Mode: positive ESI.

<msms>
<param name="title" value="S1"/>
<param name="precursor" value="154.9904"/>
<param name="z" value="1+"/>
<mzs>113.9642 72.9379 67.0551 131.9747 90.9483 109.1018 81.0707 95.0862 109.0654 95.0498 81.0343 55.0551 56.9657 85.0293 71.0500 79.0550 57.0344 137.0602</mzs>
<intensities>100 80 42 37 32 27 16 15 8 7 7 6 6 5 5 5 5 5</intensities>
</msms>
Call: Reads as iron adduct ion (FeC4H7N2O+). (p = 0.95). Retention time: 115 s.

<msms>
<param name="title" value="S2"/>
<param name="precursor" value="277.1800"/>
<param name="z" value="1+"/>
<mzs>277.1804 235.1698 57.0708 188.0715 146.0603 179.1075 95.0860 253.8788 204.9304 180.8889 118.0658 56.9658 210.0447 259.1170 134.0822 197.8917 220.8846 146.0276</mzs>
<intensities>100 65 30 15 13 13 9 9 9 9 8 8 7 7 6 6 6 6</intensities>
<annotation>"C17H25O3+ (precursor)" "C15H23O2+ (C2H2O lost)" "C4H9+" "" "" "C11H15O2+ (C6H10O lost)" "C7H11+" "" "" "" "" "" "" "" "" "" "" ""</annotation>
</msms>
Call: Best ion formula, uncertain: C17H25O3+. (p = 0.81). Retention time: 117 s.

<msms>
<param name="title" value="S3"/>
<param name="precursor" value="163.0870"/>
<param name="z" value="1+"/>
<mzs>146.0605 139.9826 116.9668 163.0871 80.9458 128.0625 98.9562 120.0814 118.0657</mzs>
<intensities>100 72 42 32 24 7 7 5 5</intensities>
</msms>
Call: Composition C9H11N2O+; not identified further. Some main peaks are unassigned, so the spectrum may be mixed. Retention time: 123 s.

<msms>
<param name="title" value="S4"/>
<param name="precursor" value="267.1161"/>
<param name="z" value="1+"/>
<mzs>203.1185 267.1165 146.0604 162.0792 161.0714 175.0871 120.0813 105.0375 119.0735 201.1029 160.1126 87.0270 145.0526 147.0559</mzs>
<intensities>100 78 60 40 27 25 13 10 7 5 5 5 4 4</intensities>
<annotation>"C12H15N2O+ (CH4OS lost)" "C13H19N2O2S+ (precursor)" "C9H8NO+" "C9H10N2O+•" "C9H9N2O+" "C10H11N2O+ (C3H8OS lost)" "C8H10N+" "C4H9OS+" "" "C12H13N2O+ (CH6OS lost)" "C11H14N+" "C4H7S+" "" "C8H7N2O+"</annotation>
</msms>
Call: Likely formula C13H18N2O2S ([M+H]+, ion C13H19N2O2S+). A better scan would help confirm this. (p = 0.74). Retention time: 131 s.

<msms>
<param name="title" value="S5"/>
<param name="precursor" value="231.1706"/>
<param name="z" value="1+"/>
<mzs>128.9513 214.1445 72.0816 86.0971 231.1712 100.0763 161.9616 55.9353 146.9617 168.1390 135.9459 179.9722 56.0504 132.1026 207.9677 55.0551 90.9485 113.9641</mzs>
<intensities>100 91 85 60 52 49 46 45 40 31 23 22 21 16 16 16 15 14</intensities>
<annotation>"" "C11H20NO3+ (NH3 lost)" "C4H10N+" "C5H12N+" "C11H23N2O3+ (precursor)" "C5H10NO+" "" "" "" "C10H18NO+ (CH5NO2 lost)" "" "" "C3H6N+" "C6H14NO2+ (C5H9NO lost)" "" "C4H7+" "" ""</annotation>
</msms>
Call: Likely formula C11H22N2O3 ([M+H]+, ion C11H23N2O3+). (p = 0.98). Retention time: 122 s.
Structure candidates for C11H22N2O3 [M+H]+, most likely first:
36% 2-(5-aminopentanoylamino)-4-methylpentanoic acid, CC(C)CC(NC(=O)CCCCN)C(=O)O
3% 2-(5-aminopentanoylamino)hexanoic acid, CCCCC(NC(=O)CCCCN)C(=O)O
61% none of these

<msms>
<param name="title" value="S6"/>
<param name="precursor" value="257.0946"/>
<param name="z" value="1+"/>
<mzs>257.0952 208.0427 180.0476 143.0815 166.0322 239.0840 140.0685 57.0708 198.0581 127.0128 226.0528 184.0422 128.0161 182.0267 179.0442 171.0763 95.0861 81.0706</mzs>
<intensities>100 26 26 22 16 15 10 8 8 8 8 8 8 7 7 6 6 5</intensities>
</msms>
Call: Reads as iron adduct ion (FeC10H21N2O2+). (p = 0.79). Retention time: 120 s.

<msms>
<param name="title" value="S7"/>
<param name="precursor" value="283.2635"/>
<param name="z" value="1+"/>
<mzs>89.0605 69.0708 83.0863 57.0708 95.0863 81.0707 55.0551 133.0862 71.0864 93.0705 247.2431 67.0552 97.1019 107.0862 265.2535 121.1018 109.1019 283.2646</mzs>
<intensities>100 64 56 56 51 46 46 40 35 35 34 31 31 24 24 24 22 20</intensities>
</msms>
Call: Mass differences fit H2O to 265.2535, 2 H2O to 247.2431. Fragments with one fitting formula: 109.1019 C8H13+, 97.1019 C7H13+, 95.0863 C7H11+, 89.0605 C4H9O2+, 83.0863 C6H11+, 81.0707 C6H9+, 71.0864 C5H11+, 69.0708 C5H9+, 67.0552 C5H7+, 57.0708 C4H9+, 55.0551 C4H7+. Possible markers: 89.0605 (polyethylene glycol unit). Retention time: 123 s.

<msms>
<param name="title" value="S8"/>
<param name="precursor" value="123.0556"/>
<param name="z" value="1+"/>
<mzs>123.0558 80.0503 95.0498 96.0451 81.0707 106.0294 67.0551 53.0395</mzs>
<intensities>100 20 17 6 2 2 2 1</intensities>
<annotation>"C6H7N2O+ (precursor)" "C5H6N+ (HNCO lost)" "" "C5H6NO+ (HCN lost)" "" "C6H4NO+ (NH3 lost)" "C5H7+ (CN2O lost)" "C4H5+ (C2H2N2O lost)"</annotation>
</msms>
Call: [M+H]+ of C6H6N2O; a weak lead is Nicotinamide, NC(=O)c1cccnc1 or something close to it. (p = 0.67). Retention time: 108 s.
Structure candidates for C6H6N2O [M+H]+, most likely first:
48% Nicotinamide, NC(=O)c1cccnc1
52% none of these

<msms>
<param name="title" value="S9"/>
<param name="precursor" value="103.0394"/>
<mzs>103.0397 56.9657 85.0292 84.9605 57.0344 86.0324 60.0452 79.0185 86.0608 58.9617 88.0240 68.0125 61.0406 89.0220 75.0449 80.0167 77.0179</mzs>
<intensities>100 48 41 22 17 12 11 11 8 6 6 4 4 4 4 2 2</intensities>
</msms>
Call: Best ion formula, uncertain: C4H7O3+. A better scan would help confirm this. Retention time: 110 s.

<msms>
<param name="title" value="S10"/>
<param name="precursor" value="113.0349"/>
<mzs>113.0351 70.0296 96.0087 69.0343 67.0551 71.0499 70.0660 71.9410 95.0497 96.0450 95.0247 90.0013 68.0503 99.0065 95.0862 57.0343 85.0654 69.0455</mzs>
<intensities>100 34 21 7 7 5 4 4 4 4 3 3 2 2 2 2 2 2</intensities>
<annotation>"C4H5N2O2+ (precursor)" "C3H4NO+ (HNCO lost)" "C4H2NO2+ (NH3 lost)" "" "" "" "" "" "" "" "C4H3N2O+ (H2O lost)" "" "" "" "" "C3H5O+ (CN2O lost)" "" "C3H5N2+ (CO2 lost)"</annotation>
</msms>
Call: Likely Uracil, O=c1cc[nH]c(=O)[nH]1 (C4H4N2O2, [M+H]+). (p = 0.80). Retention time: 110 s.
Structure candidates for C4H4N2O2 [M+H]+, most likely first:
80% Uracil, O=c1cc[nH]c(=O)[nH]1
20% none of these

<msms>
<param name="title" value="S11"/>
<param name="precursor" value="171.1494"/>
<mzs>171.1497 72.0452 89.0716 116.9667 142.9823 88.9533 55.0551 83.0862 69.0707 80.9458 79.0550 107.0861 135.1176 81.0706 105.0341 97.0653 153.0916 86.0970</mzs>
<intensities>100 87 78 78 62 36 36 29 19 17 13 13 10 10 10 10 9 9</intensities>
<annotation>"C9H19N2O+ (precursor)" "C3H6NO+ (C6H13N lost)" "C3H9N2O+ (C6H10 lost)" "" "" "" "C4H7+" "C6H11+ (C3H8N2O lost)" "C5H9+" "" "C6H7+ (C3H12N2O lost)" "C8H11+ (CH8N2O lost)" "" "C6H9+ (C3H10N2O lost)" "" "C6H9O+ (C3H10N2 lost)" "" "C5H12N+ (C4H7NO lost)"</annotation>
</msms>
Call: Likely formula C9H18N2O ([M+H]+, ion C9H19N2O+). (p = 0.81). Retention time: 111 s.
Structure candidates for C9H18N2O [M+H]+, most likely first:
13% 3-Cyclohexyl-1,1-dimethylurea, CN(C)C(=O)NC1CCCCC1
87% none of these

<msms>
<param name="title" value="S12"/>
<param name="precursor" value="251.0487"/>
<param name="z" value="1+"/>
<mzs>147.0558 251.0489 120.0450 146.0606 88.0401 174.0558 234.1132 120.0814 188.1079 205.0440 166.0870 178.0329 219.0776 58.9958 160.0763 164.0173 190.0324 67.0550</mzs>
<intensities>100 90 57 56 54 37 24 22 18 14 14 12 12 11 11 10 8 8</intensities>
<annotation>"C8H7N2O+" "C11H11N2O3S+ (precursor)" "C7H6NO+" "C9H8NO+" "C3H6NO2+" "C10H8NO2+ (CH3NOS lost)" "" "C8H10N+" "" "C10H9N2OS+ (CH2O2 lost)" "" "C9H8NOS+ (C2H3NO2 lost)" "C11H11N2O3+ (S lost)" "C2H3S+" "C10H10NO+ (CHNO2S lost)" "C8H6NOS+ (C3H5NO2 lost)" "C10H8NOS+ (CH3NO2 lost)" "C5H7+"</annotation>
</msms>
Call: Likely formula C11H10N2O3S ([M+H]+, ion C11H11N2O3S+). A better scan would help confirm this. (p = 0.88). Retention time: 124 s.
Structure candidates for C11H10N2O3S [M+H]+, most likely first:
21% O=C(O)C1CSC2(N1)C(=O)Nc1ccccc12
7% O=C(O)C1CSC2Nc3ccccc3C(=O)N21 (in silico)
72% none of these

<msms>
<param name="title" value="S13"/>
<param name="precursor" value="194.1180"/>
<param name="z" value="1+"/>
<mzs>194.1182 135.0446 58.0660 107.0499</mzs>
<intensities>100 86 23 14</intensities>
<annotation>"C11H16NO2+ (precursor)" "C8H7O2+ (C3H9N lost)" "C3H8N+" "C7H7O+ (C4H9NO lost)"</annotation>
</msms>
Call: Likely formula C11H16NO2 ([M]+, ion C11H16NO2+). (p = 0.87). Retention time: 123 s.
Structure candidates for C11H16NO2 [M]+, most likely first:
57% (4-carboxyphenyl)methyl-trimethylazanium, C[N+](C)(C)Cc1ccc(C(=O)O)cc1
6% (3-carboxyphenyl)methyl-trimethylazanium, C[N+](C)(C)Cc1cccc(C(=O)O)c1
37% none of these

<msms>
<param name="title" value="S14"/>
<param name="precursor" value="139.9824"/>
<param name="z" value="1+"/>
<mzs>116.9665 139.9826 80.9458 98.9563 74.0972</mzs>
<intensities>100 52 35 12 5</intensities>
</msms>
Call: Likely inorganic or metal-containing ion. (p = 0.80). Retention time: 110 s.

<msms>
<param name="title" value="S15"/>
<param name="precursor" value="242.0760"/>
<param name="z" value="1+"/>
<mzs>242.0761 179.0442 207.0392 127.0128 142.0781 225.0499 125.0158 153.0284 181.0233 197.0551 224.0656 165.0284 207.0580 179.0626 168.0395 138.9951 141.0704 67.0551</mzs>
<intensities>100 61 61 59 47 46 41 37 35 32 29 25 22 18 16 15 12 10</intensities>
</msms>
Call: Mass differences fit NH3 to 225.0499, H2O to 224.0656, H2O + NH3 to 207.0392, CH3NO to 197.0551. Fragments with one fitting formula: 141.0704 C11H9+. Retention time: 127 s.

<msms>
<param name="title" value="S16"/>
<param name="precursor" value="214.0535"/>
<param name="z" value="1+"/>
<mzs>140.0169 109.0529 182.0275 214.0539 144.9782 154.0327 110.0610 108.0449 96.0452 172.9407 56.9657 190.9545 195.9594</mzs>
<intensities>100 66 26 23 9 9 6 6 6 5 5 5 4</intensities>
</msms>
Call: Mass differences fit CH4O to 182.0275. Tentative formulas, best first: C9H12NO3S+ (62% of fragment height). If right, neutral C9H11NO3S, [M+H]+. If C9H12NO3S+: fragments: 182.0275 C8H8NO2S+, 154.0327 C7H8NOS+, 140.0169 C6H6NOS+, 110.0610 C6H8NO+, 108.0449 C6H6NO+, 96.0452 C5H6NO+. Retention time: 115 s.

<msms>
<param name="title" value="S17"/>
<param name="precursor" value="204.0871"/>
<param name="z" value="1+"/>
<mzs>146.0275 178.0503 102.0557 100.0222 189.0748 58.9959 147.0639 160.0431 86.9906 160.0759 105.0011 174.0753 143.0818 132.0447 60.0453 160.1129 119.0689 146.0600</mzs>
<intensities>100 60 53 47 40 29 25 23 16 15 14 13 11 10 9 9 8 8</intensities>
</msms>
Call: Best ion formula, uncertain: C8H14NO5+. A better scan would help confirm this. Some main peaks are unassigned, so the spectrum may be mixed. Retention time: 124 s.

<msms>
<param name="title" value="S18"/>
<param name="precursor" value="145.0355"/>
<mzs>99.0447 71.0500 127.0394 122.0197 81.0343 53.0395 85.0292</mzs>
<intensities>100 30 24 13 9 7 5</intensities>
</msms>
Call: No confident match or formula. Retention time: 110 s.

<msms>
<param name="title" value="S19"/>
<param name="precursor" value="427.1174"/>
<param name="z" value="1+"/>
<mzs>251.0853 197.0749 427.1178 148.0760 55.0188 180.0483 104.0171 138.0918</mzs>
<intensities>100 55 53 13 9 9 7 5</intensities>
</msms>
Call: Tentative formulas, best first: C18H23N2O8S+ (100% of fragment height). If right, neutral C18H22N2O8S, [M+H]+. If C18H23N2O8S+: assigned ions: 251.0853 C12H15N2O2S+, 197.0749 C9H13N2OS+, 180.0483 C9H10NOS+, 148.0760 C9H10NO+, 138.0918 C8H12NO+, 104.0171 C3H6NOS+, 55.0188 C3H3O+. Retention time: 127 s.

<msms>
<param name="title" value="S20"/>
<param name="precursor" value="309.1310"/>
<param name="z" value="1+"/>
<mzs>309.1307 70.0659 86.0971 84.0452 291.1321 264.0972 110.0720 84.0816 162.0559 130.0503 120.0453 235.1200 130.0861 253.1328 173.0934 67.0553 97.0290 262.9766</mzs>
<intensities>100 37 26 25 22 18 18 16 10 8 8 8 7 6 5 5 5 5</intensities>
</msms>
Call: Fragments with one fitting formula: 173.0934 C7H13N2O3+, 130.0503 C5H8NO3+, 110.0720 C5H8N3+, 97.0290 C5H5O2+, 86.0971 C5H12N+, 84.0816 C5H10N+, 84.0452 C4H6NO+, 70.0659 C4H8N+, 67.0553 C5H7+. Possible markers: 110.0720 (histidine immonium), 86.0971 (leucine or isoleucine immonium), 84.0816 (lysine or pipecolate immonium). Tentative formulas, best first: C12H17N6O4+ (83% of fragment height). Retention time: 125 s.

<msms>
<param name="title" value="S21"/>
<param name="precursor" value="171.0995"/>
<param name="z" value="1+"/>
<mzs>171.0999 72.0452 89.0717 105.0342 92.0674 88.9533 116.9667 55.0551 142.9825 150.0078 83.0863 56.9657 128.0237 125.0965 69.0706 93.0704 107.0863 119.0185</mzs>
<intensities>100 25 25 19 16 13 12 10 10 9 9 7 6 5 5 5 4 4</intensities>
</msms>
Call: Best ion formula, uncertain: C7H16NaO3+. This ion alone may not settle the call. Retention time: 128 s.

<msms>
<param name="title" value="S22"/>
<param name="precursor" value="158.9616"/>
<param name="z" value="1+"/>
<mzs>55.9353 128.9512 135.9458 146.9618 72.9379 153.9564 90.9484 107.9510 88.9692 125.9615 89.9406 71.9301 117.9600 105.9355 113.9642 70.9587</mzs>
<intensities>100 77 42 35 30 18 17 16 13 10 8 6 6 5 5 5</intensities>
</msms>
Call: Likely inorganic or metal-containing ion. (p = 0.80). Retention time: 116 s.

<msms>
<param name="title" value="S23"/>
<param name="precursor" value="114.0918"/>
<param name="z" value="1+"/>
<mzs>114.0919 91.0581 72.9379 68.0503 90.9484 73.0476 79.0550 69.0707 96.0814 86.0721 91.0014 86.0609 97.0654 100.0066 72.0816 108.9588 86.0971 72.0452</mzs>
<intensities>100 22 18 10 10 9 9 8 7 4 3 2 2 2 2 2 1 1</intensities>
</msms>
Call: Likely formula C6H11NO ([M+H]+, ion C6H12NO+). Retention time: 126 s.

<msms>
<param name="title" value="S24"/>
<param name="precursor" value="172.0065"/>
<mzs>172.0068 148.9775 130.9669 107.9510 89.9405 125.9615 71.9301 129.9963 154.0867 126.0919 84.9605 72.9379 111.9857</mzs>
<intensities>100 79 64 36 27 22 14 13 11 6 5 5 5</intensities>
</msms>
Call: Likely inorganic or metal-containing ion. (p = 0.80). Retention time: 115 s.

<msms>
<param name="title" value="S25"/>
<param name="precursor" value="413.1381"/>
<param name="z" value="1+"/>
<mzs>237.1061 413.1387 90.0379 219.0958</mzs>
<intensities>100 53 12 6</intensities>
<annotation>"C12H17N2OS+" "C18H25N2O7S+ (precursor)" "C3H8NS+" "C12H15N2S+"</annotation>
</msms>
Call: Likely formula C18H24N2O7S ([M+H]+, ion C18H25N2O7S+). Class: Organooxygen compounds. (p = 0.78). Retention time: 121 s.
Structure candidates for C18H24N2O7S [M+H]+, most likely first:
28% Cc1cc(OC2OC(C(=O)O)C(O)C(O)C2O)cc(C)c1NC1=NCCCS1
26% Cc1ccc(OC2OC(C(=O)O)C(O)C(O)C2O)c(C)c1NC1=NCCCS1
46% none of these

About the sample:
Organism or sample type: Mus musculus
Mass spectrometer: Q Exactive Plus
Sample: latitude and longitude as deposited: 35.19 N, 97.44 W; material: plasma; extract: methanol-water then dichloromethane-methanol; method: C8 reverse phase, positive polarity, ddMS2, Q Exactive Plus; health: healthy; treatment: uninfected control
Study: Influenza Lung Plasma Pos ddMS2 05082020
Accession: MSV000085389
